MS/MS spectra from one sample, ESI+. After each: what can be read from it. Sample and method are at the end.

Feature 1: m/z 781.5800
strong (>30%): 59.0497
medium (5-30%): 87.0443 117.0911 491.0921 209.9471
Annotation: By mass alone: 87.0443 C4H7O2+, 59.0497 C3H7O+. Elutes at 6.3 min.

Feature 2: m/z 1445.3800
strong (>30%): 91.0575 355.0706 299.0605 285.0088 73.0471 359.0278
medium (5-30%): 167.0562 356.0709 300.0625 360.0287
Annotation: Likely siloxane background ion. Confidence 0.95. Elutes at 6.5 min.

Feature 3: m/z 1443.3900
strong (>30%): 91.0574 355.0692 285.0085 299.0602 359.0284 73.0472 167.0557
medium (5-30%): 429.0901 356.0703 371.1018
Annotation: Likely siloxane background ion. Confidence 0.95. Elutes at 6.3 min.

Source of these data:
Organism or sample type: Mus musculus
Instrument: Q Exactive
Preparation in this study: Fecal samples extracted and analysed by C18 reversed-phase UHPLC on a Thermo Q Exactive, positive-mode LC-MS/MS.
Run details: medium: high-fat diet; treatment: sleep disruption; method: C18 RP UHPLC, Q Exactive, positive mode; time: day 4 of sleep disruption; material: feces; latitude and longitude as deposited: 42.06 N, 87.67 W; strain: C57BL/6N
Data set: ONR MouseStudy
